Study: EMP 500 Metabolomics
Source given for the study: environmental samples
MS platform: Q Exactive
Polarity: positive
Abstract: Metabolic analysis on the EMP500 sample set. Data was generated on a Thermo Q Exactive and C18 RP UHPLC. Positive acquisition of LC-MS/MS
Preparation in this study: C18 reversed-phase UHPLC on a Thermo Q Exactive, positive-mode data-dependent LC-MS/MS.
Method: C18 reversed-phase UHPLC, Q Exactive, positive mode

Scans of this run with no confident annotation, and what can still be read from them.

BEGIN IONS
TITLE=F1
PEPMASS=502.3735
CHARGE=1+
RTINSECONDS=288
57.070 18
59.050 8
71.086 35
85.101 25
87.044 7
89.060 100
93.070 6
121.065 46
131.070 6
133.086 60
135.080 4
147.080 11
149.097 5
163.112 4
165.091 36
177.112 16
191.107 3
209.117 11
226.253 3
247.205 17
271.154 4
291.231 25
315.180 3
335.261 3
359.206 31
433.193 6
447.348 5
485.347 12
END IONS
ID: Tentatively CCCCCCCCCc1ccc(OCCOCCOCCOCCOCCOCCO)cc1 or a related isomer (C27H48O7, [M+NH4]+). Likely class: Benzene and substituted derivatives. Confidence 0.51.
Candidates for C27H48O7 [M+NH4]+, with the chance of each: 0.21 CCCCCCC(C)(C)c1ccc(OCCOCCOCCOCCOCCOCCO)cc1; 0.14 CCCCCCCCCc1ccc(OCCOCCOCCOCCOCCOCCO)cc1; 0.65 none of these
Peak assignments: 485.347: C27H49O7+; 359.206: C18H31O7+; 247.205: C17H27O+; 209.117: C12H17O3+; 165.091: C10H13O2+; 149.097: C10H13O+; 147.080: C10H11O+; 131.070: C6H11O3+; 121.065: C8H9O+; 93.070: C7H9+; 87.044: C4H7O2+; 85.101: C6H13+; 71.086: C5H11+; 59.050: C3H7O+; 57.070: C4H9+

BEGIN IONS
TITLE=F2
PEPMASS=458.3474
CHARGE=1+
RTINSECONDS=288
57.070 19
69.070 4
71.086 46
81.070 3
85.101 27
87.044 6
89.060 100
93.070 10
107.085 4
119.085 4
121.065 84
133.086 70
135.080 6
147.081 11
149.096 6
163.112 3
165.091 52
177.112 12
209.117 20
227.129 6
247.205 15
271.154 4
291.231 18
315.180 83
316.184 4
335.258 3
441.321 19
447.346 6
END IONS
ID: Tentatively CCCCCCCCCc1ccc(OCCOCCOCCOCCOCCO)cc1 or a related isomer (C25H44O6, [M+NH4]+). Likely class: Benzene and substituted derivatives. Confidence 0.51.
Candidates for C25H44O6 [M+NH4]+, with the chance of each: 0.28 CCCCCCC(C)(C)c1ccc(OCCOCCOCCOCCOCCO)cc1; 0.14 CCCCCCCCCc1ccc(OCCOCCOCCOCCOCCO)cc1; 0.58 none of these
Peak assignments: 441.321: C25H45O6+; 315.180: C16H27O6+; 271.154: C14H23O5+; 247.205: C17H27O+; 227.129: C12H19O4+; 209.117: C12H17O3+; 165.091: C10H13O2+; 149.096: C10H13O+; 147.081: C10H11O+; 135.080: C9H11O+; 121.065: C8H9O+; 119.085: C9H11+; 93.070: C7H9+; 87.044: C4H7O2+; 85.101: C6H13+; 71.086: C5H11+; 57.070: C4H9+

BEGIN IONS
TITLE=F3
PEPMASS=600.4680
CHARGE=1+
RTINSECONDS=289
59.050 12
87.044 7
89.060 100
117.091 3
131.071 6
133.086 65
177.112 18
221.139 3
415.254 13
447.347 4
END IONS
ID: Likely Polidocanol, CCCCCCCCCCCCOCCOCCOCCOCCOCCOCCOCCOCCOCCO or a close isomer (C30H62O10, [M+NH4]+). Likely class: Organooxygen compounds. Confidence 0.85.
Candidates for C30H62O10 [M+NH4]+, with the chance of each: 0.85 Polidocanol, CCCCCCCCCCCCOCCOCCOCCOCCOCCOCCOCCOCCOCCO; 0.15 none of these
Peak assignments: 415.254: C18H39O10+; 177.112: C8H17O4+; 133.086: C6H13O3+; 131.071: C6H11O3+; 89.060: C4H9O2+; 87.044: C4H7O2+; 59.050: C3H7O+

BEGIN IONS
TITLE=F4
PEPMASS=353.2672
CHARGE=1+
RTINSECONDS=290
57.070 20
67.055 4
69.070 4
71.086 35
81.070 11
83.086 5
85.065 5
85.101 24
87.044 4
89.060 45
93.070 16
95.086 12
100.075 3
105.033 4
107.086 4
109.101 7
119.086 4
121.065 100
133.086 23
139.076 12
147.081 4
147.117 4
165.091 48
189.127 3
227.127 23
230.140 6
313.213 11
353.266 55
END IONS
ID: By mass alone: 121.065 C8H9O+, 109.101 C8H13+, 95.086 C7H11+, 93.070 C7H9+, 89.060 C4H9O2+, 85.101 C6H13+, 83.086 C6H11+, 81.070 C6H9+, 71.086 C5H11+, 57.070 C4H9+. Often a marker: 89.060 (polyethylene glycol unit); isomers are possible.

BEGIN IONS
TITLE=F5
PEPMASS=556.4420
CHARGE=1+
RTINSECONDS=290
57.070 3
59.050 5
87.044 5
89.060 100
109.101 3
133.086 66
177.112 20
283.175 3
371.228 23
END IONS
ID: Likely Octaethylene glycol monododecyl ether, CCCCCCCCCCCCOCCOCCOCCOCCOCCOCCOCCOCCO or a close isomer (C28H58O9, [M+NH4]+). Likely class: Organooxygen compounds. Confidence 0.74.
Candidates for C28H58O9 [M+NH4]+, with the chance of each: 0.74 Octaethylene glycol monododecyl ether, CCCCCCCCCCCCOCCOCCOCCOCCOCCOCCOCCOCCO; 0.26 none of these
Peak assignments: 371.228: C16H35O9+; 177.112: C8H17O4+; 133.086: C6H13O3+; 89.060: C4H9O2+; 87.044: C4H7O2+; 59.050: C3H7O+

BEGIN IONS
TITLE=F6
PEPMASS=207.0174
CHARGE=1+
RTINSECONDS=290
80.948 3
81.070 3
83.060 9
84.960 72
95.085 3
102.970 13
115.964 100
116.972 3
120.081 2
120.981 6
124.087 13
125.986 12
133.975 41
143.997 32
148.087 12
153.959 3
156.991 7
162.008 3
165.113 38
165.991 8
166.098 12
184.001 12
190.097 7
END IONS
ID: Reads as inorganic or metal-containing ion. A better scan would help confirm this. Confidence 0.78.

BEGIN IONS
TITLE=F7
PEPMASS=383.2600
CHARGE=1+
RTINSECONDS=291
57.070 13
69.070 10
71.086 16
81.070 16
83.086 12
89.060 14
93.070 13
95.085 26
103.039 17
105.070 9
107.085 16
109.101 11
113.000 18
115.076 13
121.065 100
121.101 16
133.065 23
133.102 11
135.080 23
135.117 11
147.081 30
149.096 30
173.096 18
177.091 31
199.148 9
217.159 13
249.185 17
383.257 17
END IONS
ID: Ion formula probably C25H35O3+. Confidence 0.72.
Peak assignments: 383.257: C25H35O3+ precursor; 249.185: C16H25O2+; 217.159: C15H21O+; 199.148: C15H19+; 177.091: C11H13O2+; 173.096: C12H13O+; 149.096: C10H13O+; 147.081: C10H11O+; 135.117: C10H15+; 135.080: C9H11O+; 133.102: C10H13+; 133.065: C9H9O+; 121.101: C9H13+; 121.065: C8H9O+; 115.076: C6H11O2+; 109.101: C8H13+; 107.085: C8H11+; 105.070: C8H9+; 103.039: C4H7O3+; 95.085: C7H11+; 93.070: C7H9+; 83.086: C6H11+; 81.070: C6H9+; 71.086: C5H11+; 69.070: C5H9+; 57.070: C4H9+

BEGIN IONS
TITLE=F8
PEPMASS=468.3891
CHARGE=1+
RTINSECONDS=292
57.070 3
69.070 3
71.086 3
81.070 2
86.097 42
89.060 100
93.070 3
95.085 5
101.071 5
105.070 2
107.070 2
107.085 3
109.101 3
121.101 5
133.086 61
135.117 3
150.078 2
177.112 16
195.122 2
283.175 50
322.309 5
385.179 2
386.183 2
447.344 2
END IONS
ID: Ion formula probably C24H54NO7+. Likely class: Organooxygen compounds. Confidence 0.90.
Peak assignments: 322.309: C21H40NO+; 283.175: C12H27O7+; 121.101: C9H13+; 95.085: C7H11+

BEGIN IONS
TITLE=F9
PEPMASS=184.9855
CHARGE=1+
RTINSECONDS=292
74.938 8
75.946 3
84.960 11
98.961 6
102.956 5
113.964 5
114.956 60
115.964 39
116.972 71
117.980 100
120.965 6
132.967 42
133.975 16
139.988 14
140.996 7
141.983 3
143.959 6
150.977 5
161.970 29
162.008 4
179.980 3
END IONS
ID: Reads as inorganic or metal-containing ion. Confidence 0.80.

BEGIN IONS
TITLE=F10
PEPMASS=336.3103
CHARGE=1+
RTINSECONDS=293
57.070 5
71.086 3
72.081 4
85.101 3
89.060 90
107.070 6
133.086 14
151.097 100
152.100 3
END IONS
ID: Likely Triethylene Glycol Monododecyl Ether, CCCCCCCCCCCCOCCOCCOCCO or a close isomer (C18H38O4, [M+NH4]+). Likely class: Organooxygen compounds. Confidence 0.78.
Candidates for C18H38O4 [M+NH4]+, with the chance of each: 0.78 Triethylene Glycol Monododecyl Ether, CCCCCCCCCCCCOCCOCCOCCO; 0.05 2-[2-(2-dodecan-2-yloxyethoxy)ethoxy]ethanol, CCCCCCCCCCC(C)OCCOCCOCCO; 0.04 2-[2-(2-dodecan-3-yloxyethoxy)ethoxy]ethanol, CCCCCCCCCC(CC)OCCOCCOCCO; 0.13 none of these
Peak assignments: 151.097: C6H15O4+; 107.070: C4H11O3+; 57.070: C4H9+

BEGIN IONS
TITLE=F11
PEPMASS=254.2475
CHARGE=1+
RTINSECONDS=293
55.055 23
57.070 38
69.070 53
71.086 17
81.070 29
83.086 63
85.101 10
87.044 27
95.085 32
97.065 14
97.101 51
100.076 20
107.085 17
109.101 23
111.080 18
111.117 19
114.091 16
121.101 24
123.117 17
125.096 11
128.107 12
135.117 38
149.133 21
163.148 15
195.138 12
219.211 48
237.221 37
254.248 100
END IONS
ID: Likely formula C16H31NO ([M+H]+, ion C16H32NO+). Likely class: Fatty Acyls. Confidence 0.75.
Peak assignments: 254.248: C16H32NO+ precursor; 237.221: C16H29O+; 219.211: C16H27+; 135.117: C10H15+; 128.107: C7H14NO+; 125.096: C8H13O+; 123.117: C9H15+; 121.101: C9H13+; 114.091: C6H12NO+; 111.117: C8H15+; 111.080: C7H11O+; 109.101: C8H13+; 107.085: C8H11+; 100.076: C5H10NO+; 97.101: C7H13+; 97.065: C6H9O+; 95.085: C7H11+; 85.101: C6H13+; 83.086: C6H11+; 81.070: C6H9+; 71.086: C5H11+; 69.070: C5H9+; 57.070: C4H9+; 55.055: C4H7+

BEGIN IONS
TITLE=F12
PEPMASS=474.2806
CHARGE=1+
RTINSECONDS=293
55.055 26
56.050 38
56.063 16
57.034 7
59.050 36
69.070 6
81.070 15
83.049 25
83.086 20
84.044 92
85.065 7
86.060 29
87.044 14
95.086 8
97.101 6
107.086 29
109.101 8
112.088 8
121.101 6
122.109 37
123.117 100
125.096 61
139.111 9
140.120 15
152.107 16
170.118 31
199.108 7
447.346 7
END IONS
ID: Likely formula C22H36N2O8 ([M+NH4]+, ion C22H40N3O8+). This ion alone may not settle the call. Confidence 0.83.
Peak assignments: 199.108: C9H15N2O3+; 170.118: C9H16NO2+; 152.107: C9H14NO+; 139.111: C9H15O+; 125.096: C8H13O+; 123.117: C9H15+; 121.101: C9H13+; 109.101: C8H13+; 107.086: C8H11+; 97.101: C7H13+; 95.086: C7H11+; 87.044: C4H7O2+; 86.060: C4H8NO+; 85.065: C5H9O+; 84.044: C4H6NO+; 83.086: C6H11+; 83.049: C5H7O+; 81.070: C6H9+; 69.070: C5H9+; 59.050: C3H7O+; 57.034: C3H5O+; 56.050: C3H6N+; 55.055: C4H7+

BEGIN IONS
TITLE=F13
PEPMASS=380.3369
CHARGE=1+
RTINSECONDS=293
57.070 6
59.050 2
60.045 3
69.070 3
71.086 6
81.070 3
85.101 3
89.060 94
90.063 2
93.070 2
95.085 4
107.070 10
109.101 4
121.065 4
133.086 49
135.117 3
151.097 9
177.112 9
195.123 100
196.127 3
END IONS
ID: Tentatively 3,6,9,12-Tetraoxatetracosan-1-ol, CCCCCCCCCCCCOCCOCCOCCOCCO or a related isomer (C20H42O5, [M+NH4]+). Likely class: Organooxygen compounds. Confidence 0.69.
Candidates for C20H42O5 [M+NH4]+, with the chance of each: 0.69 3,6,9,12-Tetraoxatetracosan-1-ol, CCCCCCCCCCCCOCCOCCOCCOCCO; 0.09 2-[2-[2-(2-dodecan-2-yloxyethoxy)ethoxy]ethoxy]ethanol, CCCCCCCCCCC(C)OCCOCCOCCOCCO; 0.06 2-[2-[2-(2-dodecan-3-yloxyethoxy)ethoxy]ethoxy]ethanol, CCCCCCCCCC(CC)OCCOCCOCCOCCO; 0.16 none of these
Peak assignments: 195.123: C8H19O5+; 151.097: C6H15O4+; 107.070: C4H11O3+; 71.086: C5H11+; 57.070: C4H9+

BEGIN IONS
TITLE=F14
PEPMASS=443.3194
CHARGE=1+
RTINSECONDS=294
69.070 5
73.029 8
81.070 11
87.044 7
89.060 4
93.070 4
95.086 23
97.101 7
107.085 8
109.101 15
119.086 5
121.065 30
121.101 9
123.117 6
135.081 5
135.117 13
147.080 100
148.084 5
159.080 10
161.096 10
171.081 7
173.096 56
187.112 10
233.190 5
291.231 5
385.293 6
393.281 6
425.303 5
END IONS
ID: By mass alone: 135.117 C10H15+, 123.117 C9H15+, 121.101 C9H13+, 109.101 C8H13+, 107.085 C8H11+, 97.101 C7H13+, 95.086 C7H11+, 87.044 C4H7O2+, 81.070 C6H9+, 73.029 C3H5O2+. Formula candidates: C25H47O4S+, score 0.21.

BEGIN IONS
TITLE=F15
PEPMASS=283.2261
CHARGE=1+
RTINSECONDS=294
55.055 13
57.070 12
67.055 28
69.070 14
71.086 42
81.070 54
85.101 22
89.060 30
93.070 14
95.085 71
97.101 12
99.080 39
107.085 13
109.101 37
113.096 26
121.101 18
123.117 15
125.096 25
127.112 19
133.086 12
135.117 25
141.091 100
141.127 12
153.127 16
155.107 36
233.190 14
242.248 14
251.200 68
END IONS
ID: Tentatively the lipid FA 16:2;O methyl ester (C17H30O3, [M+H]+). Confidence 0.52.
Peak assignments: 251.200: C16H27O2+; 233.190: C16H25O+; 155.107: C9H15O2+; 153.127: C10H17O+; 141.127: C9H17O+; 141.091: C8H13O2+; 135.117: C10H15+; 127.112: C8H15O+; 125.096: C8H13O+; 123.117: C9H15+; 121.101: C9H13+; 113.096: C7H13O+; 109.101: C8H13+; 107.085: C8H11+; 99.080: C6H11O+; 97.101: C7H13+; 95.085: C7H11+; 93.070: C7H9+; 85.101: C6H13+; 81.070: C6H9+; 71.086: C5H11+; 69.070: C5H9+; 67.055: C5H7+; 57.070: C4H9+; 55.055: C4H7+
